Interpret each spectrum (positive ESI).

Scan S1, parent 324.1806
30-100%	271.1333 [C17H19O3+ (2 H2O + NH3 lost)]; 289.1434 [C17H21O4+ (H2O + NH3 lost)]
5-30%	101.0612; 117.0547 [C5H9O3+]; 143.0857 [C11H11+]; 147.0805 [C10H11O+]; 159.0806 [C11H11O+]; 171.0807 [C12H11O+]; 185.0963; 199.1120 [C14H15O+]; 225.1279 [C16H17O+ (CH9NO4 lost)]; 243.1383 [C16H19O2+ (CH7NO3 lost)]; 307.1530; 324.1815 [C17H26NO5+ (precursor)]
What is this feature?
[M+NH4]+ of C17H22O5; best candidate, uncertain: Tenulin, CC1CC2OC(=O)C3(C)C2C(OC3(C)O)C2(C)C(=O)C=CC12. Confidence 0.66. Observed at 6.2 min.
Structure candidates for C17H22O5 [M+NH4]+, most likely first: Tenulin, CC1CC2OC(=O)C3(C)C2C(OC3(C)O)C2(C)C(=O)C=CC12 (66%); CC1CCC2C(=C3CC3)C(=O)OC3OC4(C)CCC1C32OO4 (7%); Manginoid E, CC1CCC2C3(C)CC45CC12OC4(O3)C1(O)COC(C1)C5=O (6%); none of these (21%)

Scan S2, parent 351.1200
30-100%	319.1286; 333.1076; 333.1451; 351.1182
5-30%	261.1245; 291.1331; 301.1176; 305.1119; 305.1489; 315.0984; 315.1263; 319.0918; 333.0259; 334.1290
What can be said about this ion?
Composition C16H19N2O7+; not identified further. Observed at 3.2 min.

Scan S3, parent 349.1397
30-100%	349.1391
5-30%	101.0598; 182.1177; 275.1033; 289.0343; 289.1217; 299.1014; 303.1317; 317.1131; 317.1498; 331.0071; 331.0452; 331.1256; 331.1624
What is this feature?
Ion formula probably C17H21N2O6+. This spectrum alone may not be enough to confirm it. Observed at 3.5 min.

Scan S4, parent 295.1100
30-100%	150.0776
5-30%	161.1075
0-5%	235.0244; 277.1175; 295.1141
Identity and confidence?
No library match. No confident formula. Fragments with one fitting formula: 161.1075 C10H13N2+, 150.0776 C6H8N5+. Observed at 3.0 min.

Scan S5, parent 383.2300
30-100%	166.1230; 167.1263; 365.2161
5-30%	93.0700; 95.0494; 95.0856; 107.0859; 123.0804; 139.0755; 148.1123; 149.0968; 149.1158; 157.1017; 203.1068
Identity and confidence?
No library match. No confident formula. Fragments with one fitting formula: 166.1230 C10H16NO+, 157.1017 C12H13+, 148.1123 C10H14N+, 139.0755 C8H11O2+, 123.0804 C8H11O+, 107.0859 C8H11+, 95.0856 C7H11+, 95.0494 C6H7O+, 93.0700 C7H9+. Observed at 6.8 min.

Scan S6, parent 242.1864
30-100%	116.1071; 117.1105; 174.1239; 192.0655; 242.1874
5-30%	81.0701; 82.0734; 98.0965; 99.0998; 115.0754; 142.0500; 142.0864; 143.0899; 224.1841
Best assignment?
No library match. No confident formula. Neutral losses: C5H8 to 174.1239. Fragments with one fitting formula: 174.1239 C7H16N3O2+, 142.0864 C7H12NO2+, 116.1071 C6H14NO+, 115.0754 C6H11O2+, 98.0965 C6H12N+, 81.0701 C6H9+. Observed at 5.3 min.

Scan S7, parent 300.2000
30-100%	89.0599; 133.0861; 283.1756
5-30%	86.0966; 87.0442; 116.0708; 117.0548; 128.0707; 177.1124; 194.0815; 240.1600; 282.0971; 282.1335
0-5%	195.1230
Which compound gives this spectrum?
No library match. No confident formula. Fragments with one fitting formula: 128.0707 C6H10NO2+, 116.0708 C5H10NO2+, 89.0599 C4H9O2+, 87.0442 C4H7O2+, 86.0966 C5H12N+. Observed at 3.0 min.

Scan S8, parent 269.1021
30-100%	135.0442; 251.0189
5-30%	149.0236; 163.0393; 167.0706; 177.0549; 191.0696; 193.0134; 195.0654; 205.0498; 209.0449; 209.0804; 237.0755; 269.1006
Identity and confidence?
Composition C13H17O6+; not identified further. Observed at 4.2 min.

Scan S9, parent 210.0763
30-100%	154.0500 [C7H8NO3+ (C3H4O lost)]; 196.0606 [C9H10NO4+ (CH2 lost)]; 210.0763 [C10H12NO4+ (precursor)]
5-30%	115.0754; 178.0850
0-5%	110.0601; 136.0392; 150.0540; 150.0905; 192.1000; 192.1457; 196.0068
What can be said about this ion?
Ion C10H12NO4+, likely [M+H]+ of C10H11NO4; structure open. Confidence 0.77. Observed at 5.7 min.

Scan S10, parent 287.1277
30-100%	131.0856; 135.0805 [C9H11O+]; 157.1013 [C12H13+]; 163.0755 [C10H11O2+]; 185.1326 [C14H17+]; 195.1015 [C11H15O3+ (C6H4O lost)]; 195.1174 [C15H15+ (C2H4O4 lost)]; 209.1329 [C16H17+ (CH2O4 lost)]; 213.1277 [C15H17O+ (C2H2O3 lost)]; 223.0957; 227.1442; 241.1224 [C16H17O2+ (CH2O2 lost)]; 255.1379; 287.1281 [C17H19O4+ (precursor)]
What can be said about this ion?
Composition C17H19O4+; not identified further. Confidence 0.91. Observed at 8.2 min.

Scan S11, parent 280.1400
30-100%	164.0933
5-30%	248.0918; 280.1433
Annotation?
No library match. Formula candidates: C12H18N5O3+, score 0.10. Fragments with one fitting formula: 164.0933 C7H10N5+. Observed at 3.0 min.

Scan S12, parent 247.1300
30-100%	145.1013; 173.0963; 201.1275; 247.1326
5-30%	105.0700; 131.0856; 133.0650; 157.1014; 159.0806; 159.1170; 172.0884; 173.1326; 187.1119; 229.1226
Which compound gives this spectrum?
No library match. No confident formula. Fragments with one fitting formula: 105.0700 C8H9+. Observed at 7.5 min.

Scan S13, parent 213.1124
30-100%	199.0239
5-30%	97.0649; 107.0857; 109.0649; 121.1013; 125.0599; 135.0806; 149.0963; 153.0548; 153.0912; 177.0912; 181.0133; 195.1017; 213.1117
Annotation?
Composition C11H17O4+; not identified further. Much of the strong signal is not assigned to this ion. Observed at 4.0 min.

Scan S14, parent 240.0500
30-100%	184.0243 [C7H6NO5+ (C3H4O lost)]; 226.0350 [C9H8NO6+ (CH2 lost)]; 240.0515 [C10H10NO6+ (precursor)]
5-30%	162.0907; 180.0648; 180.1013; 190.0861; 194.1172; 194.1540; 208.0604; 208.0967; 222.0765; 222.1120; 226.0692
Annotation?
Ion formula probably C10H10NO6+. This spectrum alone may not be enough to confirm it. Confidence 0.51. Observed at 4.0 min.
Structure candidates for C10H9NO6 [M+H]+, most likely first: 2,6-bis(methoxycarbonyl)pyridine-4-carboxylic acid, COC(=O)c1cc(C(=O)O)cc(C(=O)OC)n1 (19%); none of these (81%)

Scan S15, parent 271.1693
30-100%	119.0857 [C9H11+]; 129.0547; 133.1013 [C10H13+]; 143.0856 [C11H11+]; 157.1012 [C12H13+]; 161.0963 [C11H13O+]; 179.1067 [C11H15O2+ (C7H8 lost)]; 193.0863; 193.1225 [C12H17O2+ (C6H6 lost)]; 197.1327 [C15H17+ (C3H6O2 lost)]; 207.1015; 239.0927; 239.1452; 271.1708 [C18H23O2+ (precursor)]
What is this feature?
Ion formula probably C18H23O2+. Confidence 0.80. Observed at 6.1 min.

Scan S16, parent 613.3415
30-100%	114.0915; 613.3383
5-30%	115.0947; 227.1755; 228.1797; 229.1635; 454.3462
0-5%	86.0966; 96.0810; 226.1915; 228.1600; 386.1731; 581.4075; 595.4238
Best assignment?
Ion formula probably C26H54NaO14+. This ion alone may not settle the call. Observed at 5.2 min.

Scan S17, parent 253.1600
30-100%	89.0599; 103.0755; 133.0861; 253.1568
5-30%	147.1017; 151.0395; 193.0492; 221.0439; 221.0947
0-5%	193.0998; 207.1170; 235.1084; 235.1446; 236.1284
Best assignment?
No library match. No confident formula. Fragments with one fitting formula: 147.1017 C7H15O3+, 133.0861 C6H13O3+, 103.0755 C5H11O2+, 89.0599 C4H9O2+. Observed at 3.3 min.

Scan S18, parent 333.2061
30-100%	109.1013 [C8H13+]; 119.0857 [C9H11+]; 131.0856; 145.1014; 157.1015 [C12H13+]; 173.0963 [C12H13O+]; 191.1069 [C12H15O2+]; 199.1119 [C14H15O+]; 219.1019 [C13H15O3+]; 241.1223; 251.1277 [C14H19O4+ (C6H10 lost)]; 315.0649; 315.1960 [C20H27O3+ (H2O lost)]; 333.2068 [C20H29O4+ (precursor)]
Annotation?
Ion C20H29O4+, likely [M+H]+ of C20H28O4; structure open. Confidence 0.83. Observed at 7.2 min.

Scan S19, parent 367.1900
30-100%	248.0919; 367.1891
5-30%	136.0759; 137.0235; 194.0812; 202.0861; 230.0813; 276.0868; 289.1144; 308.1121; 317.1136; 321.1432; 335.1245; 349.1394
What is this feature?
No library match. No confident formula. Fragments with one fitting formula: 136.0759 C8H10NO+. Observed at 3.0 min.

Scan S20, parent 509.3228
30-100%	109.1013 [C8H13+]; 477.2966 [C26H41N2O6+ (CH4O lost)]
5-30%	81.0702 [C6H9+]; 101.0599 [C5H9O2+]; 117.0548 [C5H9O3+]; 119.0855 [C9H11+]; 183.1170 [C14H15+]; 291.1696; 328.2276 [C21H30NO2+]; 338.2118; 351.1928 [C18H27N2O5+]; 388.2483 [C23H34NO4+]; 399.2657 [C24H35N2O3+]; 459.2859 [C26H39N2O5+ (CH6O2 lost)]
Annotation?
Ion formula probably C27H45N2O7+. Confidence 0.72. Observed at 7.1 min.

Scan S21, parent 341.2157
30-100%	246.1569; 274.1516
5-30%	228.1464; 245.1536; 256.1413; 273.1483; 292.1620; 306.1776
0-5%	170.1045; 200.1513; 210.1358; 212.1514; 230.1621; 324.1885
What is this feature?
Ion formula probably C18H30NO5+. What was isolated is the M+1 isotope of that ion. Observed at 8.1 min.

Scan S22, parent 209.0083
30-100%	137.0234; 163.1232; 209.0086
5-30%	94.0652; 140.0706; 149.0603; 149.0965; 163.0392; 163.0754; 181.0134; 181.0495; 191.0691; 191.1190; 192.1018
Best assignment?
Ion formula probably C9H5O6+. Observed at 2.3 min.

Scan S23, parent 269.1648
30-100%	252.1385 [C17H18NO+ (NH3 lost)]
5-30%	105.0700 [C8H9+]; 122.0965 [C8H12N+]; 148.0757 [C9H10NO+]; 269.1669 [C17H21N2O+ (precursor)]
0-5%	89.0598; 125.0598; 159.0806; 177.0910; 187.0755; 191.1067; 219.1017; 237.0759; 237.1100
What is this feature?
Ion C17H21N2O+, likely [M+H]+ of C17H20N2O; structure open. Confidence 0.88. Observed at 5.3 min.
Structure candidates for C17H20N2O [M+H]+, most likely first: 2-(2-aminoethyl)-N-(2-phenylethyl)benzamide, NCCc1ccccc1C(=O)NCCc1ccccc1 (32%); 2-[2-(aminomethyl)phenyl]-N-(2-phenylethyl)acetamide, NCc1ccccc1CC(=O)NCCc1ccccc1 (4%); none of these (64%)

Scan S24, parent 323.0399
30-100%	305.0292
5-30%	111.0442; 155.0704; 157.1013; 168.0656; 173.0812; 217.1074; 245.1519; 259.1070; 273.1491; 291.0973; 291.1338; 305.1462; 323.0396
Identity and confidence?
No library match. Formula candidates: C14H11O9+, score 0.66. If right, neutral C14H10O9, [M+H]+. Under C14H11O9+: fragments: 305.0292 C14H9O8+, 111.0442 C6H7O2+. Neutral losses: H2O to 305.0292. Observed at 4.1 min.

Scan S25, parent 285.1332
30-100%	129.0911 [C7H13O2+]; 189.0911 [C12H13O2+ (C2H8O4 lost)]; 207.1016 [C12H15O3+ (C2H6O3 lost)]; 235.0966 [C13H15O4+ (CH6O2 lost)]; 239.1278 [C13H19O4+ (CH2O2 lost)]; 253.1066 [C13H17O5+ (CH4O lost)]; 285.1336 [C14H21O6+ (precursor)]
5-30%	97.0649 [C6H9O+]; 137.0235 [C7H5O3+]; 165.0912 [C10H13O2+]; 175.0755 [C11H11O2+]; 193.0863 [C11H13O3+ (C3H8O3 lost)]; 217.0864 [C13H13O3+ (CH8O3 lost)]; 267.1224 [C14H19O5+ (H2O lost)]
Identity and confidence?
Ion C14H21O6+, likely [M+H]+ of C14H20O6; structure open. Confidence 0.88. Observed at 6.2 min.

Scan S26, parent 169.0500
30-100%	137.0235 [C7H5O3+ (CH4O lost)]
5-30%	81.0701 [C6H9+ (C2O4 lost)]; 109.0649; 109.1013; 111.0805; 127.1118; 169.0497 [C8H9O4+ (precursor)]
0-5%	95.0856; 109.0285; 123.0806; 123.1169; 128.1071; 141.0546; 155.0703
What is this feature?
Ion C8H9O4+, likely [M+H]+ of C8H8O4; structure open. Confidence 0.90. Observed at 4.5 min.
Structure candidates for C8H8O4 [M+H]+, most likely first: 2,5-Dimethoxy-1,4-benzoquinone, COC1=CC(=O)C(OC)=CC1=O (23%); 2,6-Dimethoxyquinone, COC1=CC(=O)C=C(OC)C1=O (6%); 3,5-dimethoxycyclohexa-3,5-diene-1,2-dione, COC1=CC(=O)C(=O)C(OC)=C1 (5%); none of these (66%)

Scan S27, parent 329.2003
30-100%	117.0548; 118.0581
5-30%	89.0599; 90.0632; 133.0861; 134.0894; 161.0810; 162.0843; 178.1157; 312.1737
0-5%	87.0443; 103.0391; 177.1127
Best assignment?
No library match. No confident formula. Neutral losses: NH3 to 312.1737. Fragments with one fitting formula: 117.0548 C5H9O3+, 89.0599 C4H9O2+. Observed at 3.8 min.

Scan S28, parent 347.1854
30-100%	105.0700 [C8H9+]; 129.0184 [C5H5O4+]; 145.1013; 280.1261; 311.1639 [C20H23O3+ (2 H2O lost)]; 329.1751 [C20H25O4+ (H2O lost)]; 347.1849 [C20H27O5+ (precursor)]
5-30%	93.0699 [C7H9+]; 95.0856 [C7H11+]; 119.0856 [C9H11+]; 131.0857; 135.0806 [C9H11O+]; 157.1014 [C12H13+]; 283.1688 [C19H23O2+ (CH2O2 + H2O lost)]
Best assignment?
Composition C20H27O5+; not identified further. Confidence 0.99. Observed at 6.7 min.

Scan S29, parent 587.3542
30-100%	225.1965 [C13H25N2O+]
5-30%	81.0701 [C6H9+]; 95.0493 [C6H7O+]; 100.1121 [C6H14N+]; 107.0854 [C8H11+]; 109.1011 [C8H13+]; 119.0861 [C9H11+]; 121.1014 [C9H13+]; 133.1015 [C10H13+]; 145.1017; 172.1338 [C9H18NO2+]; 282.2046; 283.2072; 327.1400 [C11H23N2O9+]
Annotation?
Ion formula probably C29H51N2O10+. This ion alone may not settle the call. Confidence 0.58. Observed at 8.5 min.

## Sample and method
Source given for the study: environmental samples
Instrument: Q Exactive
Study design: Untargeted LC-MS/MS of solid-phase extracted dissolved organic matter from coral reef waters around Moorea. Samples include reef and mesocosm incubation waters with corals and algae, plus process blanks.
Extract: solid-phase extraction (PPL)
Setting: coral reef, Moorea
Material: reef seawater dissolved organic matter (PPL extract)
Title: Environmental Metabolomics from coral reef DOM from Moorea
